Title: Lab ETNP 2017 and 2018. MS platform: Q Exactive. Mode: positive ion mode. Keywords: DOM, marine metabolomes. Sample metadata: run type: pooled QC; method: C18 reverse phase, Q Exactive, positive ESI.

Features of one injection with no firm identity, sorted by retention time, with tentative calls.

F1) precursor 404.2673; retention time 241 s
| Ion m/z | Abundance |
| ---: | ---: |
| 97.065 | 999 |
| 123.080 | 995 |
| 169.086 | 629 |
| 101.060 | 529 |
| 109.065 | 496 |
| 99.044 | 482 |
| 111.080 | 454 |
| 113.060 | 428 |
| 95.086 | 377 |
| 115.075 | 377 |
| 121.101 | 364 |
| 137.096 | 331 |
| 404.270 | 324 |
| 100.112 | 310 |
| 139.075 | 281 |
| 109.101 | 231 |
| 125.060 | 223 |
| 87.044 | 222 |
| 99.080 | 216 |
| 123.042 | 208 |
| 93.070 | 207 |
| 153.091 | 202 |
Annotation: By mass alone: 169.086 C9H13O3+, 139.075 C8H11O2+, 125.060 C7H9O2+, 115.075 C6H11O2+, 113.060 C6H9O2+, 111.080 C7H11O+, 109.101 C8H13+, 109.065 C7H9O+, 101.060 C5H9O2+, 100.112 C6H14N+, 99.080 C6H11O+, 99.044 C5H7O2+, 97.065 C6H9O+, 95.086 C7H11+, 93.070 C7H9+, 87.044 C4H7O2+. No confident formula. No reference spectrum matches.

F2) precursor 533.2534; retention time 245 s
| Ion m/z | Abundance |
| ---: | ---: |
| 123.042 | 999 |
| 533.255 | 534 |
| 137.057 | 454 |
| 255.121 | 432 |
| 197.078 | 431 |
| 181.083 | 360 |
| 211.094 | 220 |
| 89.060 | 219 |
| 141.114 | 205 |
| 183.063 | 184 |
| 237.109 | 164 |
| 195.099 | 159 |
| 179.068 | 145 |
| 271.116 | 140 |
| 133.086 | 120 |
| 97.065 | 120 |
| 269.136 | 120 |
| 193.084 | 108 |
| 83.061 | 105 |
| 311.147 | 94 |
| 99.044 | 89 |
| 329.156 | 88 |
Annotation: By mass alone: 141.114 C6H13N4+, 133.086 C6H13O3+, 99.044 C5H7O2+, 97.065 C6H9O+, 89.060 C4H9O2+, 83.061 C4H7N2+. No confident formula. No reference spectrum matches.

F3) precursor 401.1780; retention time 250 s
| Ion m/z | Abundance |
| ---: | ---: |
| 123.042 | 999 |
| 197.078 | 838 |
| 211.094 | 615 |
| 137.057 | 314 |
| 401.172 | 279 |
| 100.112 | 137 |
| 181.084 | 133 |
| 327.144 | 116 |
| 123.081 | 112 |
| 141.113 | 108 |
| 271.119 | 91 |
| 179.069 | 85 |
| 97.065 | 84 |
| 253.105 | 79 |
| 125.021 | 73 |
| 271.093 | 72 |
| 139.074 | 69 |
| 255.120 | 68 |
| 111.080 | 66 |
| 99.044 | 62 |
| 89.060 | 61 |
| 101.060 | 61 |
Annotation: C17H30NaO9+; most likely C17H30O9 as [M+Na]+. No structure assigned. Confidence 0.84.
Peak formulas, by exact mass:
  327.144 C16H23O7+ (loss of CH7NaO2)
  255.120 C11H20NaO5+
  253.105 C11H18NaO5+
  211.094 C9H16NaO4+
  197.078 C8H14NaO4+
  181.084 C8H14NaO3+
  179.069 C8H12NaO3+
  139.074 C8H11O2+
  137.057 C6H10NaO2+
  125.021 C4H6NaO3+
  111.080 C7H11O+
  101.060 C5H9O2+
  99.044 C5H7O2+
  97.065 C6H9O+
  89.060 C4H9O2+

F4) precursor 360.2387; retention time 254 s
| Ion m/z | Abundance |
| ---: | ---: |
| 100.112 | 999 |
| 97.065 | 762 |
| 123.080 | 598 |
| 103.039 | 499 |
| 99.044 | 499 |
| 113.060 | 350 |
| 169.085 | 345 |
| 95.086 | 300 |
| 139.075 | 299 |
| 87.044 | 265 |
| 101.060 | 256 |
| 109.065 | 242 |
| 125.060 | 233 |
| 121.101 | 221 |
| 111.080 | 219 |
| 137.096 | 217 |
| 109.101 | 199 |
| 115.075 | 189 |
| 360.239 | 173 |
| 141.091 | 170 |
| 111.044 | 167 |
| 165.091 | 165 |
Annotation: Formula candidates: C18H34NO6+ 0.85. Assuming C18H34NO6+: peaks explained: 169.085 C9H13O3+, 165.091 C10H13O2+, 141.091 C8H13O2+, 139.075 C8H11O2+, 125.060 C7H9O2+, 115.075 C6H11O2+, 113.060 C6H9O2+, 111.080 C7H11O+, 111.044 C6H7O2+, 109.101 C8H13+, 109.065 C7H9O+, 103.039 C4H7O3+, 101.060 C5H9O2+, 99.044 C5H7O2+, 97.065 C6H9O+, 95.086 C7H11+, 87.044 C4H7O2+. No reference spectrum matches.

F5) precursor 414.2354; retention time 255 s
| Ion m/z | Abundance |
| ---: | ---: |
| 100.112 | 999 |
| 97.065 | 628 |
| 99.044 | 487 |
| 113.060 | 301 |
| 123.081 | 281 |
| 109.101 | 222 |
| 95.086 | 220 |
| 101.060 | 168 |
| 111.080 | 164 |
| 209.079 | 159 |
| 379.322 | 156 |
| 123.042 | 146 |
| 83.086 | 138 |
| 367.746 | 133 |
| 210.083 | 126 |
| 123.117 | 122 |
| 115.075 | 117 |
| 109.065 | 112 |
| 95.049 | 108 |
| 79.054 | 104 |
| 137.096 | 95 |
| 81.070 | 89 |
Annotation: Best ion formula, uncertain: C17H36NO10+. Confidence 0.59.
Peak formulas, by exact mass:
  123.117 C9H15+
  115.075 C6H11O2+
  113.060 C6H9O2+
  111.080 C7H11O+
  109.101 C8H13+
  109.065 C7H9O+
  101.060 C5H9O2+
  99.044 C5H7O2+
  97.065 C6H9O+
  95.086 C7H11+
  95.049 C6H7O+
  83.086 C6H11+
  81.070 C6H9+
  79.054 C6H7+

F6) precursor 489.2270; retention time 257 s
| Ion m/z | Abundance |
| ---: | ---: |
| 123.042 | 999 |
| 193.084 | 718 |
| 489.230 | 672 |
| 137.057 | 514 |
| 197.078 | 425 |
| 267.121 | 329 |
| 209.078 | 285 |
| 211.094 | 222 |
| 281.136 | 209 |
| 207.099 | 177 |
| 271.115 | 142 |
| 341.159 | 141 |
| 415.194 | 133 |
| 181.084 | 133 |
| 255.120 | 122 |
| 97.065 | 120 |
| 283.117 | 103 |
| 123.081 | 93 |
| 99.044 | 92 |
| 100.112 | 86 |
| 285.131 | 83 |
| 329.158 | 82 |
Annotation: By mass alone: 100.112 C6H14N+, 99.044 C5H7O2+, 97.065 C6H9O+. No confident formula. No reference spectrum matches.

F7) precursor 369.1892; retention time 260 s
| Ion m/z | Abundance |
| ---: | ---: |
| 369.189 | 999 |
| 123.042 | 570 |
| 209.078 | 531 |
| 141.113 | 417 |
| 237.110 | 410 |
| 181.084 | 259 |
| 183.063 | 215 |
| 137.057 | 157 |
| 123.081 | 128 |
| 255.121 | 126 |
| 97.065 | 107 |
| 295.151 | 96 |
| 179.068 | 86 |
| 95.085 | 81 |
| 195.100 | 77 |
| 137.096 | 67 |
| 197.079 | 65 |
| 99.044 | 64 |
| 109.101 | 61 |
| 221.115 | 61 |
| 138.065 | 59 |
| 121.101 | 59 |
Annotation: C17H30NaO7+; most likely C17H30O7 as [M+Na]+. No structure assigned. Confidence 0.82.
Peak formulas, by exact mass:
  369.189 C17H30NaO7+ (precursor)
  295.151 C14H24NaO5+ (loss of C3H6O2)
  255.121 C11H20NaO5+
  237.110 C11H18NaO4+
  221.115 C11H18NaO3+
  209.078 C9H14NaO4+
  197.079 C8H14NaO4+
  195.100 C9H16NaO3+
  183.063 C7H12NaO4+
  181.084 C8H14NaO3+
  179.068 C8H12NaO3+
  137.057 C6H10NaO2+
  109.101 C8H13+
  99.044 C5H7O2+
  97.065 C6H9O+
  95.085 C7H11+

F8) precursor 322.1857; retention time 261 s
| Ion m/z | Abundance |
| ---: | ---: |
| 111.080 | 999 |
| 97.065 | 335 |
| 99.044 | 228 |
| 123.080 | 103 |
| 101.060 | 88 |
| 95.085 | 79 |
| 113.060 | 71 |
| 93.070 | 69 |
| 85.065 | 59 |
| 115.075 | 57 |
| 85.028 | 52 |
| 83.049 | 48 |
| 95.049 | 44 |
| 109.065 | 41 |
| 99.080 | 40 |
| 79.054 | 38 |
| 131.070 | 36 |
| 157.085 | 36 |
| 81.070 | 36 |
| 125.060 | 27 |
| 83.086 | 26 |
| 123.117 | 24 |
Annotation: C14H28NO7+; most likely C14H24O7 as [M+NH4]+. No structure assigned. Confidence 0.76.
Peak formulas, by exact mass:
  115.075 C6H11O2+
  113.060 C6H9O2+
  111.080 C7H11O+
  109.065 C7H9O+
  101.060 C5H9O2+
  99.044 C5H7O2+
  97.065 C6H9O+
  95.085 C7H11+
  95.049 C6H7O+
  93.070 C7H9+
  85.065 C5H9O+
  85.028 C4H5O2+
  83.049 C5H7O+

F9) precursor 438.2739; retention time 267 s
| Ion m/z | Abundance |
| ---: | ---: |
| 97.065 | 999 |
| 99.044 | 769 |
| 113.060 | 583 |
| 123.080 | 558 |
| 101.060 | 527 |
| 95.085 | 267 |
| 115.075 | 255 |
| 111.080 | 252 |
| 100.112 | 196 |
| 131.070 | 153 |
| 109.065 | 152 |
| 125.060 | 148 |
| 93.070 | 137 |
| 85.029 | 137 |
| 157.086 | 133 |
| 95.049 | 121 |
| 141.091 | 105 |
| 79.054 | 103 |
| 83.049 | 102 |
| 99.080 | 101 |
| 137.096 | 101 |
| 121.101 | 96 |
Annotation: By mass alone: 157.086 C8H13O3+, 141.091 C8H13O2+, 131.070 C6H11O3+, 125.060 C7H9O2+, 115.075 C6H11O2+, 113.060 C6H9O2+, 111.080 C7H11O+, 109.065 C7H9O+, 101.060 C5H9O2+, 100.112 C6H14N+, 99.080 C6H11O+, 99.044 C5H7O2+, 97.065 C6H9O+, 95.085 C7H11+, 95.049 C6H7O+, 93.070 C7H9+, 85.029 C4H5O2+, 83.049 C5H7O+, 79.054 C6H7+. No confident formula. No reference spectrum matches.

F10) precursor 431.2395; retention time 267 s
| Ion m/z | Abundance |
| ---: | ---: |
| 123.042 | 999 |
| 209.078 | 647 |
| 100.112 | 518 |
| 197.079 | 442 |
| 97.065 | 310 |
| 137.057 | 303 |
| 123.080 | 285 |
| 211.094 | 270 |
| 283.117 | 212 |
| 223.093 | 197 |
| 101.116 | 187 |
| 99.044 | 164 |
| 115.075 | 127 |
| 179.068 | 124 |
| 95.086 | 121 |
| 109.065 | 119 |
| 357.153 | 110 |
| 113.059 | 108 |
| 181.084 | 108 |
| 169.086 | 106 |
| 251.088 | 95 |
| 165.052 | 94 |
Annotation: By mass alone: 169.086 C9H13O3+, 115.075 C6H11O2+, 113.059 C6H9O2+, 109.065 C7H9O+, 100.112 C6H14N+, 99.044 C5H7O2+, 97.065 C6H9O+, 95.086 C7H11+. No confident formula. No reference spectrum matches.

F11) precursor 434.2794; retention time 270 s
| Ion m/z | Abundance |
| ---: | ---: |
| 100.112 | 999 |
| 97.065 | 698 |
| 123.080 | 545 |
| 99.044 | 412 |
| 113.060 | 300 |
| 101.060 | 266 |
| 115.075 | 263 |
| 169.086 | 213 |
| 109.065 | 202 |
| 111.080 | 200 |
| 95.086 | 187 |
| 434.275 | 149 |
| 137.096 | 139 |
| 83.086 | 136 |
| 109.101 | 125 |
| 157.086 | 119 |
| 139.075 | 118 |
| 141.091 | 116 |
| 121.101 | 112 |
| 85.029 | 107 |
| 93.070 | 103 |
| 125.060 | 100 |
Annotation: By mass alone: 157.086 C8H13O3+, 141.091 C8H13O2+, 125.060 C7H9O2+, 115.075 C6H11O2+, 113.060 C6H9O2+, 111.080 C7H11O+, 109.101 C8H13+, 109.065 C7H9O+, 101.060 C5H9O2+, 100.112 C6H14N+, 99.044 C5H7O2+, 97.065 C6H9O+, 95.086 C7H11+, 93.070 C7H9+, 85.029 C4H5O2+, 83.086 C6H11+. No confident formula. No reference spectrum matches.

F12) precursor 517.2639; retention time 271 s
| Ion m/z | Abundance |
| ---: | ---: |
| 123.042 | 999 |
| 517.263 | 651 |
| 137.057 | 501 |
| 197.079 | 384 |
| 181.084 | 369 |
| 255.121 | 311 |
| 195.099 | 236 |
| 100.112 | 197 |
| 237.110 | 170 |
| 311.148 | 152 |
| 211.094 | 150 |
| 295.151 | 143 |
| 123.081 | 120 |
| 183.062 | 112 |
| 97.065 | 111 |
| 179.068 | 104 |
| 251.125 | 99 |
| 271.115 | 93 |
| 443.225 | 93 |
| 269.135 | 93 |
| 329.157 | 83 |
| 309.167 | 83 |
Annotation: By mass alone: 100.112 C6H14N+, 97.065 C6H9O+. Formula candidates: C24H38N4NaO7+ 0.09. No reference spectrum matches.

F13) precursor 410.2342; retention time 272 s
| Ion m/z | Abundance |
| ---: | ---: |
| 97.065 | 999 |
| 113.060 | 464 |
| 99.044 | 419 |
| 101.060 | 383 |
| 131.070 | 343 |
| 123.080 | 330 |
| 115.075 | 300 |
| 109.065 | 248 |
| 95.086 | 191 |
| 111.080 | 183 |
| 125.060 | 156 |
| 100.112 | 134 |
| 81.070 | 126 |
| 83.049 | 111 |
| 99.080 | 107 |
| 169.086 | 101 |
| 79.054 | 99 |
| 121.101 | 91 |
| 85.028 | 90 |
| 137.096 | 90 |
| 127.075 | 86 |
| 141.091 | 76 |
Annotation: By mass alone: 141.091 C8H13O2+, 131.070 C6H11O3+, 127.075 C7H11O2+, 125.060 C7H9O2+, 115.075 C6H11O2+, 113.060 C6H9O2+, 111.080 C7H11O+, 109.065 C7H9O+, 101.060 C5H9O2+, 100.112 C6H14N+, 99.080 C6H11O+, 99.044 C5H7O2+, 97.065 C6H9O+, 95.086 C7H11+, 85.028 C4H5O2+, 83.049 C5H7O+, 81.070 C6H9+, 79.054 C6H7+. Formula candidates: C25H32NO4+ 0.28. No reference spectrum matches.

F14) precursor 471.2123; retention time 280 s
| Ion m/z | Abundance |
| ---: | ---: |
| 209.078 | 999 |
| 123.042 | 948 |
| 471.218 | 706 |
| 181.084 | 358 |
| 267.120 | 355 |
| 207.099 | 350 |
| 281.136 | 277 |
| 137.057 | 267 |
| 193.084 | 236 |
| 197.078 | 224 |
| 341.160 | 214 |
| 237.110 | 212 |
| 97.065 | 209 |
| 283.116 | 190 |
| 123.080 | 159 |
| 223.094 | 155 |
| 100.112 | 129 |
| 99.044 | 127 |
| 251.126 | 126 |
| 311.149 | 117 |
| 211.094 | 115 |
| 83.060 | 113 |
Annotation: By mass alone: 100.112 C6H14N+, 99.044 C5H7O2+, 97.065 C6H9O+, 83.060 C4H7N2+. No confident formula. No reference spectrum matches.

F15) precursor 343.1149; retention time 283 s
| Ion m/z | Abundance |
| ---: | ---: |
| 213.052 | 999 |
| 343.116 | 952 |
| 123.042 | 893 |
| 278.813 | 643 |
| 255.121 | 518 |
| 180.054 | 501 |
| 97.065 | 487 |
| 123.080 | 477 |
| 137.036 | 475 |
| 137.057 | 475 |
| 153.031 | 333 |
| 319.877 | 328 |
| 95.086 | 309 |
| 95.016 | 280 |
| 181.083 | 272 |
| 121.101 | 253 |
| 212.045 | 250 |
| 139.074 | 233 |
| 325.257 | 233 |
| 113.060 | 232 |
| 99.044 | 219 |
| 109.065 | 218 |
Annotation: Best ion formula, uncertain: C17H20NaO6+. Confidence 0.59.
Peak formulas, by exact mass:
  343.116 C17H20NaO6+ (precursor)
  213.052 C11H10NaO3+
  212.045 C11H9NaO3+•
  181.083 C8H14NaO3+
  180.054 C11H9NaO+•
  153.031 C9H6NaO+
  139.074 C6H12NaO2+
  137.057 C6H10NaO2+
  113.060 C6H9O2+
  109.065 C7H9O+
  99.044 C5H7O2+
  97.065 C6H9O+
  95.086 C7H11+
